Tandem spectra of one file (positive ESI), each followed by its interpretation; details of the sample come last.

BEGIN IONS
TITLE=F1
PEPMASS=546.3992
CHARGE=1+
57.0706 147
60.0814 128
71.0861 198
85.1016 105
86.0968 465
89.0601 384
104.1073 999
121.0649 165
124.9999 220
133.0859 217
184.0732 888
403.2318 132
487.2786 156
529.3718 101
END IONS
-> By mass alone: 104.1073 C5H14NO+, 89.0601 C4H9O2+, 86.0968 C5H12N+, 85.1016 C6H13+, 71.0861 C5H11+, 60.0814 C3H10N+, 57.0706 C4H9+. Often a marker: 104.1073 (choline), 89.0601 (polyethylene glycol unit); isomers are possible. It comes off at 3.1 min.

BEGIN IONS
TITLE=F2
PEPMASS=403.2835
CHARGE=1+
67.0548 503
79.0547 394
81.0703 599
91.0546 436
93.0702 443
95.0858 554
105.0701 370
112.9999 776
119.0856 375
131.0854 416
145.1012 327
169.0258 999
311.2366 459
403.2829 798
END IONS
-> Composition C25H39O4+; not identified further. A better scan would help confirm this. Confidence 0.98. It comes off at 3.2 min.
Fragment ions: 67.0548: C5H7+; 79.0547: C6H7+; 81.0703: C6H9+; 91.0546: C7H7+; 93.0702: C7H9+; 95.0858: C7H11+; 105.0701: C8H9+; 119.0856: C9H11+; 131.0854: C10H11+; 145.1012: C11H13+; 311.2366: C22H31O+ (loss of C3H8O3); 403.2829: precursor

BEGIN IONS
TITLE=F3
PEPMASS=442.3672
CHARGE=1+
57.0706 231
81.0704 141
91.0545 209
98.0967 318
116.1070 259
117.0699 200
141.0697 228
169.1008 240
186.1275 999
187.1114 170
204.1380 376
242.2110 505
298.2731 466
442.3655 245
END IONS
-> Ion formula probably C29H48NO2+. Confidence 0.51. It comes off at 3.5 min.
Fragment ions: 57.0706: C4H9+; 81.0704: C6H9+; 91.0545: C7H7+; 98.0967: C6H12N+; 116.1070: C6H14NO+; 117.0699: C9H9+; 141.0697: C11H9+; 169.1008: C13H13+; 186.1275: C13H16N+; 187.1114: C13H15O+; 204.1380: C13H18NO+; 242.2110: C14H28NO2+; 442.3655: precursor

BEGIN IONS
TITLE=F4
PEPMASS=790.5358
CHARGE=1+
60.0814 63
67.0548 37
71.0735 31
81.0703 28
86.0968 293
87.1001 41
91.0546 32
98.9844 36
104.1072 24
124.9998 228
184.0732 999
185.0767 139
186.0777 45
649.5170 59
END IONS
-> Ion formula probably C45H77NO8P+. Confidence 0.86. It comes off at 3.7 min.
Fragment ions: 60.0814: C3H10N+; 86.0968: C5H12N+; 124.9998: C2H6O4P+; 184.0732: C5H15NO4P+

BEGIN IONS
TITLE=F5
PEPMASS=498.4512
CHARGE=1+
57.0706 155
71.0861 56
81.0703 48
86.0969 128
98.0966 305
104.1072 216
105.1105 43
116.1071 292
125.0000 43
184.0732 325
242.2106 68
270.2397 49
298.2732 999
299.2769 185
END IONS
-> By mass alone: 104.1072 C5H14NO+, 98.0966 C6H12N+, 86.0969 C5H12N+, 71.0861 C5H11+, 57.0706 C4H9+. Often a marker: 104.1072 (choline); isomers are possible. It comes off at 3.8 min.

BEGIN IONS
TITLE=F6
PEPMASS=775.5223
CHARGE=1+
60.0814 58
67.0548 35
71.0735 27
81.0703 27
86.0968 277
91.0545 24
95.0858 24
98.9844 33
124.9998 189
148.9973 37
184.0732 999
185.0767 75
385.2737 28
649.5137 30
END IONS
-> By mass alone: 86.0968 C5H12N+, 60.0814 C3H10N+. It comes off at 5.4 min.

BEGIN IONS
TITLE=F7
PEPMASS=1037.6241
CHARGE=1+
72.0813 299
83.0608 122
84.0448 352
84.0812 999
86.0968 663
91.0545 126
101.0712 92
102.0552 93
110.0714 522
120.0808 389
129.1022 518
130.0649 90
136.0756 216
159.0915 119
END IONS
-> By mass alone: 159.0915 C10H11N2+, 130.0649 C9H8N+, 120.0808 C8H10N+, 110.0714 C5H8N3+, 102.0552 C4H8NO2+, 101.0712 C4H9N2O+, 91.0545 C7H7+, 86.0968 C5H12N+, 84.0812 C5H10N+, 84.0448 C4H6NO+, 83.0608 C4H7N2+, 72.0813 C4H10N+. Often a marker: 120.0808 (phenylalanine immonium), 110.0714 (histidine immonium), 84.0812 (lysine or pipecolate immonium); isomers are possible. It comes off at 5.8 min.

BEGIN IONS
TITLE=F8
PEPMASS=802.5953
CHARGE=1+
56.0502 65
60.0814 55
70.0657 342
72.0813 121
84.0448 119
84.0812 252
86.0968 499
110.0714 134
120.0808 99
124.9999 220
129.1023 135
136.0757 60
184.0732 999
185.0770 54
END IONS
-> By mass alone: 120.0808 C8H10N+, 110.0714 C5H8N3+, 86.0968 C5H12N+, 84.0812 C5H10N+, 84.0448 C4H6NO+, 72.0813 C4H10N+, 70.0657 C4H8N+, 60.0814 C3H10N+, 56.0502 C3H6N+. Often a marker: 84.0812 (lysine or pipecolate immonium), 70.0657 (proline immonium); isomers are possible. It comes off at 5.8 min.

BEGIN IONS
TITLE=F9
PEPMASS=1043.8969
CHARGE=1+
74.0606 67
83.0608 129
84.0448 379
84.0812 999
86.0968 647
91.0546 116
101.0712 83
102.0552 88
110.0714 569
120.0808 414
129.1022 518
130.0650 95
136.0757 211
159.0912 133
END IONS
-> By mass alone: 159.0912 C10H11N2+, 130.0650 C9H8N+, 120.0808 C8H10N+, 110.0714 C5H8N3+, 102.0552 C4H8NO2+, 101.0712 C4H9N2O+, 91.0546 C7H7+, 86.0968 C5H12N+, 84.0812 C5H10N+, 84.0448 C4H6NO+, 83.0608 C4H7N2+, 74.0606 C3H8NO+. Often a marker: 120.0808 (phenylalanine immonium), 110.0714 (histidine immonium), 84.0812 (lysine or pipecolate immonium); isomers are possible. It comes off at 5.8 min.

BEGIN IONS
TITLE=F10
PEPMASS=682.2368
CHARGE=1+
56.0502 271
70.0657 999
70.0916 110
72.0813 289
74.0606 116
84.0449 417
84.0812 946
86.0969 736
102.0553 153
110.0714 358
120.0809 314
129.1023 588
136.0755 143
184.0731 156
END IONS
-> By mass alone: 120.0809 C8H10N+, 110.0714 C5H8N3+, 102.0553 C4H8NO2+, 86.0969 C5H12N+, 84.0812 C5H10N+, 84.0449 C4H6NO+, 74.0606 C3H8NO+, 72.0813 C4H10N+, 70.0657 C4H8N+, 56.0502 C3H6N+. Often a marker: 120.0809 (phenylalanine immonium), 110.0714 (histidine immonium), 84.0812 (lysine or pipecolate immonium); isomers are possible. It comes off at 5.8 min.

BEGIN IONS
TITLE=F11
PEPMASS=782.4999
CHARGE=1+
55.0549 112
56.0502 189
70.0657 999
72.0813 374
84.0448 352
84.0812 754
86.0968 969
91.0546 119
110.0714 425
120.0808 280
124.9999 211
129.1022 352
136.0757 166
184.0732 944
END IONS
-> By mass alone: 120.0808 C8H10N+, 110.0714 C5H8N3+, 91.0546 C7H7+, 86.0968 C5H12N+, 84.0812 C5H10N+, 84.0448 C4H6NO+, 72.0813 C4H10N+, 70.0657 C4H8N+, 56.0502 C3H6N+, 55.0549 C4H7+. Often a marker: 120.0808 (phenylalanine immonium), 110.0714 (histidine immonium), 84.0812 (lysine or pipecolate immonium); isomers are possible. It comes off at 5.8 min.

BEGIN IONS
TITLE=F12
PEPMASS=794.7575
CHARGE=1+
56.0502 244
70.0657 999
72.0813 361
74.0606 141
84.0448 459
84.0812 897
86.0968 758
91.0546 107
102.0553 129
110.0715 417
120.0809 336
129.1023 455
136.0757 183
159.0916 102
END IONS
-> By mass alone: 159.0916 C10H11N2+, 120.0809 C8H10N+, 110.0715 C5H8N3+, 102.0553 C4H8NO2+, 91.0546 C7H7+, 86.0968 C5H12N+, 84.0812 C5H10N+, 84.0448 C4H6NO+, 74.0606 C3H8NO+, 72.0813 C4H10N+, 70.0657 C4H8N+, 56.0502 C3H6N+. Often a marker: 120.0809 (phenylalanine immonium), 110.0715 (histidine immonium), 84.0812 (lysine or pipecolate immonium); isomers are possible. It comes off at 5.9 min.

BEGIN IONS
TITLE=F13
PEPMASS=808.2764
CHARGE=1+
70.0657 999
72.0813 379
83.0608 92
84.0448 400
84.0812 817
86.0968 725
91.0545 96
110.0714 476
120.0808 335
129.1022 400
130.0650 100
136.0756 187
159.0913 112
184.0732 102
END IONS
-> By mass alone: 159.0913 C10H11N2+, 130.0650 C9H8N+, 120.0808 C8H10N+, 110.0714 C5H8N3+, 91.0545 C7H7+, 86.0968 C5H12N+, 84.0812 C5H10N+, 84.0448 C4H6NO+, 83.0608 C4H7N2+, 72.0813 C4H10N+, 70.0657 C4H8N+. Often a marker: 120.0808 (phenylalanine immonium), 110.0714 (histidine immonium), 84.0812 (lysine or pipecolate immonium); isomers are possible. It comes off at 5.9 min.

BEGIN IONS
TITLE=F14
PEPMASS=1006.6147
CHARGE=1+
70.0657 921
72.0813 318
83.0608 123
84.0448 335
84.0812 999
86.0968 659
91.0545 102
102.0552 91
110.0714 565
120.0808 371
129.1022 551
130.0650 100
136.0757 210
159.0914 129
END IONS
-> By mass alone: 159.0914 C10H11N2+, 130.0650 C9H8N+, 120.0808 C8H10N+, 110.0714 C5H8N3+, 102.0552 C4H8NO2+, 91.0545 C7H7+, 86.0968 C5H12N+, 84.0812 C5H10N+, 84.0448 C4H6NO+, 83.0608 C4H7N2+, 72.0813 C4H10N+, 70.0657 C4H8N+. Often a marker: 120.0808 (phenylalanine immonium), 110.0714 (histidine immonium), 86.0968 (leucine or isoleucine immonium); isomers are possible. It comes off at 5.9 min.

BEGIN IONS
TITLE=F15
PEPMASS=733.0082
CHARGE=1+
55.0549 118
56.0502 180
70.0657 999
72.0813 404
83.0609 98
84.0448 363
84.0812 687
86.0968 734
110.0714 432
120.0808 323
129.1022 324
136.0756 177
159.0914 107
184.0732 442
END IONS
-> By mass alone: 159.0914 C10H11N2+, 120.0808 C8H10N+, 110.0714 C5H8N3+, 86.0968 C5H12N+, 84.0812 C5H10N+, 84.0448 C4H6NO+, 83.0609 C4H7N2+, 72.0813 C4H10N+, 70.0657 C4H8N+, 56.0502 C3H6N+, 55.0549 C4H7+. Often a marker: 120.0808 (phenylalanine immonium), 110.0714 (histidine immonium), 84.0812 (lysine or pipecolate immonium); isomers are possible. It comes off at 5.9 min.

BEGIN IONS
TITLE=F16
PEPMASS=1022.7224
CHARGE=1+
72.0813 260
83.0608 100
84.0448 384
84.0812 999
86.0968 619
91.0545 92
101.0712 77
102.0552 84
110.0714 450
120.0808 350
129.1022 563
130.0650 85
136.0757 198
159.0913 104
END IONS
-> By mass alone: 159.0913 C10H11N2+, 130.0650 C9H8N+, 120.0808 C8H10N+, 110.0714 C5H8N3+, 102.0552 C4H8NO2+, 101.0712 C4H9N2O+, 91.0545 C7H7+, 86.0968 C5H12N+, 84.0812 C5H10N+, 84.0448 C4H6NO+, 83.0608 C4H7N2+, 72.0813 C4H10N+. Often a marker: 120.0808 (phenylalanine immonium), 110.0714 (histidine immonium), 86.0968 (leucine or isoleucine immonium); isomers are possible. It comes off at 5.9 min.

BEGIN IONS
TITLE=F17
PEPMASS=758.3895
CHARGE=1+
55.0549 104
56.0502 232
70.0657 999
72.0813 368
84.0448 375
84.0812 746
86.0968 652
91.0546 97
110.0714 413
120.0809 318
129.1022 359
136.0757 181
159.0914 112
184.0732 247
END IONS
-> By mass alone: 159.0914 C10H11N2+, 120.0809 C8H10N+, 110.0714 C5H8N3+, 91.0546 C7H7+, 86.0968 C5H12N+, 84.0812 C5H10N+, 84.0448 C4H6NO+, 72.0813 C4H10N+, 70.0657 C4H8N+, 56.0502 C3H6N+, 55.0549 C4H7+. Often a marker: 120.0809 (phenylalanine immonium), 110.0714 (histidine immonium), 84.0812 (lysine or pipecolate immonium); isomers are possible. It comes off at 6.0 min.

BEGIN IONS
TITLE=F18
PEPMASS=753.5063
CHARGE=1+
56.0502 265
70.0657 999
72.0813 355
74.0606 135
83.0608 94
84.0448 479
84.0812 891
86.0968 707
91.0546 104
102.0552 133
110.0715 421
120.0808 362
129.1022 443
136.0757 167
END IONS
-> By mass alone: 120.0808 C8H10N+, 110.0715 C5H8N3+, 102.0552 C4H8NO2+, 91.0546 C7H7+, 86.0968 C5H12N+, 84.0812 C5H10N+, 84.0448 C4H6NO+, 83.0608 C4H7N2+, 74.0606 C3H8NO+, 72.0813 C4H10N+, 70.0657 C4H8N+, 56.0502 C3H6N+. Often a marker: 120.0808 (phenylalanine immonium), 110.0715 (histidine immonium), 86.0968 (leucine or isoleucine immonium); isomers are possible. It comes off at 6.0 min.

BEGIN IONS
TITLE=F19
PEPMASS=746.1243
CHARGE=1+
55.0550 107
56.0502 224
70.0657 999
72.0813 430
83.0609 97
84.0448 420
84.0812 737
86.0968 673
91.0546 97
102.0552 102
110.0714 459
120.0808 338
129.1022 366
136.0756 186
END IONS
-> By mass alone: 120.0808 C8H10N+, 110.0714 C5H8N3+, 102.0552 C4H8NO2+, 91.0546 C7H7+, 86.0968 C5H12N+, 84.0812 C5H10N+, 84.0448 C4H6NO+, 83.0609 C4H7N2+, 72.0813 C4H10N+, 70.0657 C4H8N+, 56.0502 C3H6N+, 55.0550 C4H7+. Often a marker: 120.0808 (phenylalanine immonium), 110.0714 (histidine immonium), 84.0812 (lysine or pipecolate immonium); isomers are possible. Candidate ion formulas, none certain: C19H33N5O24P+, score 0.18. It comes off at 6.0 min.

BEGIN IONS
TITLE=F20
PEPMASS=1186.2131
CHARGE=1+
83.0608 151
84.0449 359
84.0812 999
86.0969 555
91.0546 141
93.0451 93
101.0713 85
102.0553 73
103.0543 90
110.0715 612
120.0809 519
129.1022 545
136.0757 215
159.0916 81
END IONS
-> By mass alone: 159.0916 C10H11N2+, 120.0809 C8H10N+, 110.0715 C5H8N3+, 103.0543 C8H7+, 102.0553 C4H8NO2+, 101.0713 C4H9N2O+, 93.0451 C5H5N2+, 91.0546 C7H7+, 86.0969 C5H12N+, 84.0812 C5H10N+, 84.0449 C4H6NO+, 83.0608 C4H7N2+. Often a marker: 120.0809 (phenylalanine immonium), 110.0715 (histidine immonium), 86.0969 (leucine or isoleucine immonium); isomers are possible. It comes off at 6.0 min.

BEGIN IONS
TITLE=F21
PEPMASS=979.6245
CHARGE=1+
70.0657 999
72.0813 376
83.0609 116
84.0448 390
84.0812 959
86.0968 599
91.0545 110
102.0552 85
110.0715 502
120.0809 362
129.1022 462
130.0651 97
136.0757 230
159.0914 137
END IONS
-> By mass alone: 159.0914 C10H11N2+, 130.0651 C9H8N+, 120.0809 C8H10N+, 110.0715 C5H8N3+, 102.0552 C4H8NO2+, 91.0545 C7H7+, 86.0968 C5H12N+, 84.0812 C5H10N+, 84.0448 C4H6NO+, 83.0609 C4H7N2+, 72.0813 C4H10N+, 70.0657 C4H8N+. Often a marker: 120.0809 (phenylalanine immonium), 110.0715 (histidine immonium), 86.0968 (leucine or isoleucine immonium); isomers are possible. It comes off at 6.0 min.

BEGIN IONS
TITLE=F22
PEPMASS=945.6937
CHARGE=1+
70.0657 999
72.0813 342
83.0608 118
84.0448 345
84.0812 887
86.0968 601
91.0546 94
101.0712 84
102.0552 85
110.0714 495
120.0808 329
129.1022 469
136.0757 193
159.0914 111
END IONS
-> By mass alone: 159.0914 C10H11N2+, 120.0808 C8H10N+, 110.0714 C5H8N3+, 102.0552 C4H8NO2+, 101.0712 C4H9N2O+, 91.0546 C7H7+, 86.0968 C5H12N+, 84.0812 C5H10N+, 84.0448 C4H6NO+, 83.0608 C4H7N2+, 72.0813 C4H10N+, 70.0657 C4H8N+. Often a marker: 120.0808 (phenylalanine immonium), 110.0714 (histidine immonium), 86.0968 (leucine or isoleucine immonium); isomers are possible. It comes off at 6.0 min.

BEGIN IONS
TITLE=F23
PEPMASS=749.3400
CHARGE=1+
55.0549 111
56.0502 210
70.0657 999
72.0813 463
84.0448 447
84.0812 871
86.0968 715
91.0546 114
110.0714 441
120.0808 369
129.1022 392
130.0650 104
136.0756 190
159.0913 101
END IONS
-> By mass alone: 159.0913 C10H11N2+, 130.0650 C9H8N+, 120.0808 C8H10N+, 110.0714 C5H8N3+, 91.0546 C7H7+, 86.0968 C5H12N+, 84.0812 C5H10N+, 84.0448 C4H6NO+, 72.0813 C4H10N+, 70.0657 C4H8N+, 56.0502 C3H6N+, 55.0549 C4H7+. Often a marker: 120.0808 (phenylalanine immonium), 110.0714 (histidine immonium), 84.0812 (lysine or pipecolate immonium); isomers are possible. Candidate ion formulas, none certain: C40H53N4O6S2+, score 0.29; C27H53N6O18+, score 0.21. It comes off at 6.0 min.

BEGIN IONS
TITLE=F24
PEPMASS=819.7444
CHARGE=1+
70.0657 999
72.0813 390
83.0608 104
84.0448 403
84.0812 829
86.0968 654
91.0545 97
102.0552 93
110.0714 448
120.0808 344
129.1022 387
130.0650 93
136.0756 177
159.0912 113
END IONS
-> By mass alone: 159.0912 C10H11N2+, 130.0650 C9H8N+, 120.0808 C8H10N+, 110.0714 C5H8N3+, 102.0552 C4H8NO2+, 91.0545 C7H7+, 86.0968 C5H12N+, 84.0812 C5H10N+, 84.0448 C4H6NO+, 83.0608 C4H7N2+, 72.0813 C4H10N+, 70.0657 C4H8N+. Often a marker: 120.0808 (phenylalanine immonium), 110.0714 (histidine immonium), 86.0968 (leucine or isoleucine immonium); isomers are possible. It comes off at 6.0 min.

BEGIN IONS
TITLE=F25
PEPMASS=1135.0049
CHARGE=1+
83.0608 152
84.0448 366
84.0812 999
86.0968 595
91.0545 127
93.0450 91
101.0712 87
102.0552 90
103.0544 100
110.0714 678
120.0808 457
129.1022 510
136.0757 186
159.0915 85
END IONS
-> By mass alone: 159.0915 C10H11N2+, 120.0808 C8H10N+, 110.0714 C5H8N3+, 103.0544 C8H7+, 102.0552 C4H8NO2+, 101.0712 C4H9N2O+, 93.0450 C5H5N2+, 91.0545 C7H7+, 86.0968 C5H12N+, 84.0812 C5H10N+, 84.0448 C4H6NO+, 83.0608 C4H7N2+. Often a marker: 120.0808 (phenylalanine immonium), 110.0714 (histidine immonium), 86.0968 (leucine or isoleucine immonium); isomers are possible. It comes off at 6.0 min.

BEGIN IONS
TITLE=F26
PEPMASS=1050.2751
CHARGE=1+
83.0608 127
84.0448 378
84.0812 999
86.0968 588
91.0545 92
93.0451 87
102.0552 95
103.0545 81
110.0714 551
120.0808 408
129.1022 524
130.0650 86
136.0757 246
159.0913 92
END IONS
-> By mass alone: 159.0913 C10H11N2+, 130.0650 C9H8N+, 120.0808 C8H10N+, 110.0714 C5H8N3+, 103.0545 C8H7+, 102.0552 C4H8NO2+, 93.0451 C5H5N2+, 91.0545 C7H7+, 86.0968 C5H12N+, 84.0812 C5H10N+, 84.0448 C4H6NO+, 83.0608 C4H7N2+. Often a marker: 120.0808 (phenylalanine immonium), 110.0714 (histidine immonium), 86.0968 (leucine or isoleucine immonium); isomers are possible. It comes off at 6.0 min.

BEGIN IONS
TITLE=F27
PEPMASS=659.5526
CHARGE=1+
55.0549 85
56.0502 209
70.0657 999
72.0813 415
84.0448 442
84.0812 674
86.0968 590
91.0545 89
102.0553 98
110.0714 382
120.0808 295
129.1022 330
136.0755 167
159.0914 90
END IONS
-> By mass alone: 159.0914 C10H11N2+, 120.0808 C8H10N+, 110.0714 C5H8N3+, 102.0553 C4H8NO2+, 91.0545 C7H7+, 86.0968 C5H12N+, 84.0812 C5H10N+, 84.0448 C4H6NO+, 72.0813 C4H10N+, 70.0657 C4H8N+, 56.0502 C3H6N+, 55.0549 C4H7+. Often a marker: 120.0808 (phenylalanine immonium), 110.0714 (histidine immonium), 86.0968 (leucine or isoleucine immonium); isomers are possible. It comes off at 6.0 min.

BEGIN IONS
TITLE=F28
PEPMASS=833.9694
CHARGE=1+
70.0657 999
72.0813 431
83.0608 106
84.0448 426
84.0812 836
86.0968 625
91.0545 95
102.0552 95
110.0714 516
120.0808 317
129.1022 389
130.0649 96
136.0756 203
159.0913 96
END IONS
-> By mass alone: 159.0913 C10H11N2+, 130.0649 C9H8N+, 120.0808 C8H10N+, 110.0714 C5H8N3+, 102.0552 C4H8NO2+, 91.0545 C7H7+, 86.0968 C5H12N+, 84.0812 C5H10N+, 84.0448 C4H6NO+, 83.0608 C4H7N2+, 72.0813 C4H10N+, 70.0657 C4H8N+. Often a marker: 120.0808 (phenylalanine immonium), 110.0714 (histidine immonium), 86.0968 (leucine or isoleucine immonium); isomers are possible. It comes off at 6.0 min.

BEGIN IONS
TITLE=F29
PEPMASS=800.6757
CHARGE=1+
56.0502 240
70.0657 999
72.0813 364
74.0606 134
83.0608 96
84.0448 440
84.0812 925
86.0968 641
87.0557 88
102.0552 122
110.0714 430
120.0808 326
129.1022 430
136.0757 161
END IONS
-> By mass alone: 120.0808 C8H10N+, 110.0714 C5H8N3+, 102.0552 C4H8NO2+, 87.0557 C3H7N2O+, 86.0968 C5H12N+, 84.0812 C5H10N+, 84.0448 C4H6NO+, 83.0608 C4H7N2+, 74.0606 C3H8NO+, 72.0813 C4H10N+, 70.0657 C4H8N+, 56.0502 C3H6N+. Often a marker: 120.0808 (phenylalanine immonium), 110.0714 (histidine immonium), 86.0968 (leucine or isoleucine immonium); isomers are possible. It comes off at 6.1 min.

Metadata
Organism: Mus musculus
Acquired on: Q Exactive Plus
Method: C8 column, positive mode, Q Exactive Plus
Material: oesophagus
Health: acute Chagas disease
Strain: C3H/HeJ
Treatment: infected, carnitine
Time: 17 days after infection
Dataset: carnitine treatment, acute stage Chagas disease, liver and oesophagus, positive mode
